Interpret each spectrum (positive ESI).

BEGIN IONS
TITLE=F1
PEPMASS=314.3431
85.104 1
102.056 1
156.175 2 C10H22N+ (C10H22O lost)
172.171 2 C10H22NO+ (C10H22 lost)
174.185 8 C10H24NO+ (C10H20 lost)
186.223 15 C12H28N+ (C8H16O lost)
187.227 2
218.191 3
314.343 100 C20H44NO+ precursor
END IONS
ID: Composition C20H44NO+; not identified further. A better scan would help confirm this. (p = 0.97). It comes off at 5.3 min.

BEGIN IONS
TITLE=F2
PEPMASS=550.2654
95.013 15 C5H3O2+
95.049 13 C6H7O+
133.065 13 C9H9O+
147.080 9 C10H11O+
149.096 13 C10H13O+
157.101 11 C12H13+
159.080 12 C11H11O+
159.116 10 C12H15+
161.060 100 C10H9O2+
162.063 17
163.073 9
171.082 10 C12H11O+
171.119 10 C13H15+
175.075 19 C11H11O2+
183.116 12
185.097 13 C13H13O+
187.074 18
187.112 10 C13H15O+
189.090 10
197.096 17 C14H13O+
199.112 11 C14H15O+
205.051 17 C11H9O4+
209.096 11 C15H13O+
213.091 10 C14H13O2+
215.108 17 C14H15O2+
225.128 9 C16H17O+
227.107 12 C15H15O2+
237.128 10 C17H17O+
243.101 19 C15H15O3+
279.140 10 C19H19O2+
341.209 13
367.193 12 C23H27O4+ (C5H13NO6 lost)
369.206 26 C23H29O4+ (C5H11NO6 lost)
370.210 10
391.192 11 C25H27O4+ (C3H13NO6 lost)
395.186 9
END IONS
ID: C28H40NO10+; most likely C28H36O10 as [M+NH4]+. No structure assigned. (p = 0.71). It comes off at 5.0 min.
Possible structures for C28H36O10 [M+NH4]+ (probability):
  Nomilinic acid, CC(=O)OC(CC(=O)O)C1(C)C(C(C)(C)O)CC(=O)C2(C)C1CCC1(C)C(c3ccoc3)OC(=O)C3OC312: 0.33
  CC(=O)OC1CC2C(C)(C)OC(=O)CC(O)C2(C)C2C(O)CC3(C)C(c4ccoc4)OC(=O)C4OC43C12C: 0.03
  other: 0.64

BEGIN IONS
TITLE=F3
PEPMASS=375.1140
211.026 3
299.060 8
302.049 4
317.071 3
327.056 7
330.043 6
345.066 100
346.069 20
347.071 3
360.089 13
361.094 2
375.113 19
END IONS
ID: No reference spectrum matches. Tentative formulas, best first: C17H19N4O4S+ (score 0.16, explains 75%). It comes off at 4.4 min.

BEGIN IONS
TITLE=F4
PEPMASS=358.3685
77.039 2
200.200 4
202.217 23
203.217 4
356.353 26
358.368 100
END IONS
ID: Composition C22H48NO2+; not identified further. It comes off at 4.6 min.

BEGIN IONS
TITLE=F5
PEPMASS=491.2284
95.013 14 C5H3O2+
95.049 12 C6H7O+
133.064 17 C9H9O+
147.081 11 C10H11O+
149.134 14 C11H17+
159.080 15 C11H11O+
159.117 12 C12H15+
161.060 100 C10H9O2+
161.132 17 C12H17+
162.063 12
173.097 15 C12H13O+
175.076 25 C11H11O2+
177.127 10 C12H17O+
185.096 16 C13H13O+
187.075 19 C12H11O2+
187.113 13 C13H15O+
197.096 11 C14H13O+
199.113 11 C14H15O+
201.128 18 C14H17O+
203.108 12 C13H15O2+
215.107 19 C14H15O2+
227.109 15 C15H15O2+
227.143 12 C16H19O+
243.101 21 C15H15O3+
245.120 13 C15H17O3+
245.154 12 C16H21O2+
281.151 12
323.202 12 C22H27O2+ (C4H8O7 lost)
339.197 14 C22H27O3+ (C4H8O6 lost)
341.213 19 C22H29O3+ (C4H6O6 lost)
349.181 14 C23H25O3+ (C3H10O6 lost)
351.193 18
367.193 23 C23H27O4+ (C3H8O5 lost)
369.207 50 C23H29O4+ (C3H6O5 lost)
370.210 17
411.217 13 C25H31O5+ (CH4O4 lost)
END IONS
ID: C26H35O9+; most likely C26H34O9 as [M+H]+. No structure assigned. (p = 0.72). It comes off at 4.6 min.
Possible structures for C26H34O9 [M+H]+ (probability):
  Deacetylnomilinic acid, CC(C)(O)C1CC(=O)C2(C)C(CCC3(C)C(c4ccoc4)OC(=O)C4OC432)C1(C)C(O)CC(=O)O: 0.18
  Terreusterpene D, C=C1CC2C3(C)CCC(=O)C(C)(C)C3C(=O)C3(O)OC(=O)C(C1(C)C(=O)C(C)(O)C(=O)OC)C23C: 0.12
  COC(=O)C(O)C1C(C)(C)OC(=O)CC2OC34CC(=O)OC(c5ccoc5)C3(C)CCC(C4)C21C: 0.03
  other: 0.67

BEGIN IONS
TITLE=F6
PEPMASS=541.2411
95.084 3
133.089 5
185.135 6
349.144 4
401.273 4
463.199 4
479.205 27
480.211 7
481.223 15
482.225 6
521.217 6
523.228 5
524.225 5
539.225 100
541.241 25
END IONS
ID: C28H38NaO9+; most likely C28H38O9 as [M+Na]+. No structure assigned. It comes off at 4.8 min.

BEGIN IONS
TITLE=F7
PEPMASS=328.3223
84.080 1 C5H10N+
110.074 1
158.100 1
170.155 5 C10H20NO+ (C10H22O lost)
184.208 1 C12H26N+ (C8H16O2 lost)
186.150 2 C10H20NO2+ (C10H22 lost)
186.223 12 C12H28N+ (C8H14O2 lost)
187.223 3
188.165 16 C10H22NO2+ (C10H20 lost)
189.170 1
190.121 1
237.113 1
244.171 1
326.249 1
328.322 100 C20H42NO2+ precursor
END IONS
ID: C20H42NO2+; most likely C20H42NO2 as [M]+. No structure assigned. (p = 0.87). It comes off at 5.3 min.
Possible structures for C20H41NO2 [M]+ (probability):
  8-[decyl(dimethyl)azaniumyl]octanoate, CCCCCCCCCC[N+](C)(C)CCCCCCCC(=O)[O-]: 0.18
  other: 0.82

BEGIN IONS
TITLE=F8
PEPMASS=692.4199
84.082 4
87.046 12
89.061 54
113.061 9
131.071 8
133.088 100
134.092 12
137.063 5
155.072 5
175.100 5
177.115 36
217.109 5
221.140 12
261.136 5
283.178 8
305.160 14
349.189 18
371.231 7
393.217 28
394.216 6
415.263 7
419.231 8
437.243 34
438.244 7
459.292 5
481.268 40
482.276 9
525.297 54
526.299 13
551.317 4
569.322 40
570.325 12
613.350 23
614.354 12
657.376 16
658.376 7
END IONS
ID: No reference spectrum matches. Formula: undetermined. By mass alone: 89.061 C4H9O2+, 87.046 C4H7O2+. Commonly read as 89.061 (polyethylene glycol unit), though other structures fit. It comes off at 4.4 min.

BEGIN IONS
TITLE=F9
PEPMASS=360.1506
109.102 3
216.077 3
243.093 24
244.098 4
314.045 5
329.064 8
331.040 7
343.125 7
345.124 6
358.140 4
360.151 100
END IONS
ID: Tentative composition C25H18N3+. It comes off at 4.7 min.

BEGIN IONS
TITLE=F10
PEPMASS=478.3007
380.334 100 C27H42N+ (H2O4S lost)
381.337 29
382.340 7
398.344 38 C27H44NO+ (SO3 lost)
399.347 11
400.352 2
478.301 27 C27H44NO4S+ precursor
END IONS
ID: Tentative composition C27H44NO4S+. Likely class: Steroids and steroid derivatives. (p = 0.63). It comes off at 4.4 min.

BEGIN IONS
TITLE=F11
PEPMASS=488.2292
95.013 6 C5H3O2+
105.070 12 C8H9+
109.065 7 C7H9O+
119.087 7 C9H11+
133.065 8 C9H9O+
133.103 7
147.117 8 C11H15+
149.133 7 C11H17+
161.060 100 C10H9O2+
161.134 7 C12H17+
162.065 9
169.102 6 C13H13+
171.116 7
173.094 7
175.074 11
187.075 15 C12H11O2+
197.095 10
201.089 9
205.047 12
213.092 15 C14H13O2+
214.095 9
215.108 10 C14H15O2+
215.179 8 C16H23+
247.170 8 C16H23O2+
261.186 7 C17H25O2+
339.266 8
357.280 68
358.283 9
365.177 7 C23H25O4+ (C3H9NO4 lost)
367.188 18
407.186 10 C25H27O5+ (CH7NO3 lost)
409.200 8 C25H29O5+ (CH5NO3 lost)
425.196 59 C25H29O6+ (CH5NO2 lost)
426.200 25
453.191 7 C26H29O7+ (H2O + NH3 lost)
471.201 11 C26H31O8+ (NH3 lost)
END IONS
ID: Tentatively Limonin, CC1(C)OC2CC(=O)OCC23C1CC(=O)C1(C)C3CCC2(C)C(c3ccoc3)OC(=O)C3OC321 (C26H30O8, [M+NH4]+). Likely class: Steroids and steroid derivatives. (p = 0.57). It comes off at 4.9 min.
Possible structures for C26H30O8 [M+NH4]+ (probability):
  Limonin, CC1(C)OC2CC(=O)OCC23C1CC(=O)C1(C)C3CCC2(C)C(c3ccoc3)OC(=O)C3OC321: 0.57
  CC1(C)OC2CCC(=O)OC23C1CC(=O)C1(C)C3CCC2(C)C(c3ccoc3)OC(=O)C3OC321: 0.14
  CC1(C)OC2CC(=O)OCC23C1CC(=O)C1(C)C3CCC2(C)C(c3ccco3)OC(=O)C3OC321: 0.04
  CC1(O)CC2CC(=O)OCC23C1CC(=O)C1(C)C3CCC2(C)C(c3ccoc3)OC(=O)C3OC321: 0.04
  other: 0.21

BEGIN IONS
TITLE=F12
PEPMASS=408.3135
107.086 7 C8H11+
133.103 8
145.102 30 C11H13+
147.117 41 C11H15+
149.133 10 C11H17+
157.102 7 C12H13+
159.118 8 C12H15+
161.133 15 C12H17+
165.128 9 C11H17O+
197.132 9 C15H17+
199.150 18 C15H19+
201.165 9 C15H21+
211.149 10 C16H19+ (C8H23NO4 lost)
213.164 15 C16H21+ (C8H21NO4 lost)
215.182 10
227.180 6
229.158 7
231.176 5 C16H23O+ (C8H19NO3 lost)
245.156 10
307.244 17 C23H31+ (CH11NO4 lost)
309.259 64 C23H33+ (CH9NO4 lost)
310.265 18
319.246 6
325.255 100 C23H33O+ (CH9NO3 lost)
326.257 26
327.266 6
335.238 11
337.252 15 C24H33O+ (H9NO3 lost)
338.257 5
353.249 35
354.254 11
355.265 41 C24H35O2+ (2 H2O + NH3 lost)
356.272 11
371.260 58
372.260 13
373.275 20 C24H37O3+ (H2O + NH3 lost)
END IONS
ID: Likely 12-Ketolithocholic acid, CC(CCC(=O)O)C1CCC2C3CCC4CC(O)CCC4(C)C3CC(=O)C12C or a close isomer (C24H38O4, [M+NH4]+). Likely class: Steroids and steroid derivatives. (p = 0.87). It comes off at 5.6 min.
Possible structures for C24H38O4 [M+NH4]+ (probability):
  12-Ketolithocholic acid, CC(CCC(=O)O)C1CCC2C3CCC4CC(O)CCC4(C)C3CC(=O)C12C: 0.40
  7alpha-hydroxy-3-oxo-5beta-cholan-24-oate, CC(CCC(=O)O)C1CCC2C3C(O)CC4CC(=O)CCC4(C)C3CCC12C: 0.08
  7beta-Hydroxy-12-oxo-5beta-cholan-24-oic Acid, CC(CCC(=O)O)C1CCC2C3C(O)CC4CCCCC4(C)C3CC(=O)C12C: 0.05
  CC(CCC(=O)O)C1CCC2C3CC(=O)C4CC(O)CCC4(C)C3CCC12C: 0.03
  other: 0.44

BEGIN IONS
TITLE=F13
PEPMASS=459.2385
95.049 100 C6H7O+
143.086 20 C11H11+
145.065 22 C10H9O+
145.101 27 C11H13+
147.080 20 C10H11O+
147.117 21 C11H15+
159.081 30 C11H11O+
169.100 21
171.080 20
171.117 27 C13H15+
173.095 20 C12H13O+
173.132 21 C13H17+
185.097 42 C13H13O+
187.076 20 C12H11O2+
189.055 23 C11H9O3+
221.132 22 C17H17+
227.109 23 C15H15O2+
227.146 24
235.115 21
239.144 20 C17H19O+
243.139 32 C16H19O2+
251.144 23 C18H19O+
253.121 21 C17H17O2+
293.194 20
307.203 21
321.184 46 C22H25O2+ (C4H10O5 lost)
335.202 32 C23H27O2+ (C3H8O5 lost)
337.179 31 C22H25O3+ (C4H10O4 lost)
339.196 38 C22H27O3+ (C4H8O4 lost)
363.195 52 C24H27O3+ (C2H8O4 lost)
364.199 29
381.207 79 C24H29O4+ (C2H6O3 lost)
382.209 21
399.216 58 C24H31O5+ (C2H4O2 lost)
400.216 22
459.235 28 C26H35O7+ precursor
END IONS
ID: Tentative composition C26H35O7+. (p = 0.77). It comes off at 4.5 min.

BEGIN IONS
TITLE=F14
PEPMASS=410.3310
81.071 5 C6H9+
95.087 6 C7H11+
107.087 8 C8H11+
109.102 7 C8H13+
119.086 5 C9H11+
121.103 5 C9H13+
133.102 8
135.119 14 C10H15+
147.118 8 C11H15+
149.134 8 C11H17+
159.117 5 C12H15+
161.134 12
163.149 11 C12H19+
175.149 11 C13H19+
181.123 4 C11H17O2+
189.165 7 C14H21+
195.138 9 C12H19O2+
201.166 8 C15H21+
203.185 5
207.142 5
213.165 5 C16H21+ (C8H23NO4 lost)
215.182 9 C16H23+ (C8H21NO4 lost)
221.155 11 C14H21O2+ (C10H23NO2 lost)
229.196 5
235.171 5 C15H23O2+ (C9H21NO2 lost)
243.213 6
247.172 13
261.187 8
275.203 8
321.261 6 C24H33+ (H11NO4 lost)
337.256 16
339.272 9 C24H35O+ (H9NO3 lost)
355.266 21
356.270 5
357.282 100 C24H37O2+ (2 H2O + NH3 lost)
358.286 25
END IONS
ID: Likely ChenoDeoxyCholic acid, CC(CCC(=O)O)C1CCC2C3C(O)CC4CC(O)CCC4(C)C3CCC12C or a close isomer (C24H40O4, [M+NH4]+). Likely class: Steroids and steroid derivatives. (p = 0.81). It comes off at 5.9 min.
Possible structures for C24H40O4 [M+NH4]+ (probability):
  Deoxycholic acid, CC(CCC(=O)O)C1CCC2C3CCC4CC(O)CCC4(C)C3CC(O)C12C: 0.30
  ChenoDeoxyCholic acid, CC(CCC(=O)O)C1CCC2C3C(O)CC4CC(O)CCC4(C)C3CCC12C: 0.09
  Hyodeoxycholic acid, CC(CCC(=O)O)C1CCC2C3CC(O)C4CC(O)CCC4(C)C3CCC12C: 0.09
  CC(CCC(=O)O)C1CCC2C3CCC4CC(O)CCC4(C)C3C(O)CC12C: 0.05
  other: 0.47

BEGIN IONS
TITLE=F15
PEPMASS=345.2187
91.056 9 C7H7+
123.057 8
146.061 42 C9H8NO+ (C11H21NO2 lost)
147.057 12
160.065 6
161.071 16 C9H9N2O+ (C11H20O2 lost)
162.057 17
170.062 5 C11H8NO+ (C9H21NO2 lost)
172.041 10 C10H6NO2+ (C10H23NO lost)
184.073 13
185.082 7
187.085 7
199.085 6
201.065 7
205.063 11 C10H9N2O3+ (C10H20 lost)
206.070 14
216.066 11 C12H10NO3+ (C8H19N lost)
219.076 13 C11H11N2O3+ (C9H18 lost)
256.263 4
284.203 37 C19H26NO+ (CH3NO2 lost)
285.198 100 C18H25N2O+ (C2H4O2 lost)
286.199 12
299.208 5
300.204 4
310.182 4 C20H24NO2+ (H2O + NH3 lost)
327.205 4
345.217 23 C20H29N2O3+ precursor
END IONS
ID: C20H29N2O3+; most likely C20H28N2O3 as [M+H]+. No structure assigned. (p = 0.85). It comes off at 5.3 min.

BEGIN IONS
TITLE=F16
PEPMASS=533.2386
95.013 15 C5H3O2+
95.049 9 C6H7O+
105.070 10 C8H9+
133.065 9 C9H9O+
147.080 8 C10H11O+
161.060 100 C10H9O2+
162.063 9
169.100 9
171.117 9 C13H15+
173.096 8 C12H13O+
175.075 16 C11H11O2+
185.096 11 C13H13O+
187.076 14 C12H11O2+
187.112 8 C13H15O+
197.097 16 C14H13O+
199.112 15 C14H15O+
203.107 9 C13H15O2+
205.050 15 C11H9O4+
213.092 9 C14H13O2+
215.107 16 C14H15O2+
225.091 11 C15H13O2+
227.107 13 C15H15O2+
237.129 8 C17H17O+
243.102 19 C15H15O3+
249.118 8
253.121 8 C17H17O2+
279.138 9 C19H19O2+
321.185 9 C22H25O2+
341.212 13 C22H29O3+ (C6H8O7 lost)
349.180 11 C23H25O3+ (C5H12O7 lost)
351.195 9 C23H27O3+ (C5H10O7 lost)
367.190 12 C23H27O4+ (C5H10O6 lost)
369.206 24 C23H29O4+ (C5H8O6 lost)
391.191 9 C25H27O4+ (C3H10O6 lost)
395.186 9 C24H27O5+ (C4H10O5 lost)
413.195 9 C24H29O6+ (C4H8O4 lost)
END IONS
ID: Tentatively Nomilinic acid, CC(=O)OC(CC(=O)O)C1(C)C(C(C)(C)O)CC(=O)C2(C)C1CCC1(C)C(c3ccoc3)OC(=O)C3OC312 or a related isomer (C28H36O10, [M+H]+). (p = 0.51). It comes off at 5.0 min.
Possible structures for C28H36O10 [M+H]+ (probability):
  Nomilinic acid, CC(=O)OC(CC(=O)O)C1(C)C(C(C)(C)O)CC(=O)C2(C)C1CCC1(C)C(c3ccoc3)OC(=O)C3OC312: 0.42
  CC(=O)OC(C)(C)C1C(=O)CC2(C)C(CCC3(C)C(c4ccoc4)OC(=O)C4OC432)C1(C)C(O)CC(=O)O: 0.06
  CC(=O)OC1CC2C(C)(C)OC(=O)CC(O)C2(C)C2C(O)CC3(C)C(c4ccoc4)OC(=O)C4OC43C12C: 0.05
  other: 0.47

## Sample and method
Sample origin: Homo sapiens
MS platform: maXis
Preparation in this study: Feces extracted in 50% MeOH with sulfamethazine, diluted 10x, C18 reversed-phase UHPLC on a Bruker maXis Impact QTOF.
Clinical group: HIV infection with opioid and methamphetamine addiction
Extract: 50% methanol
Material: feces
Method: C18 RP-UHPLC, Bruker maXis Impact
Treatment: with buffer
Project: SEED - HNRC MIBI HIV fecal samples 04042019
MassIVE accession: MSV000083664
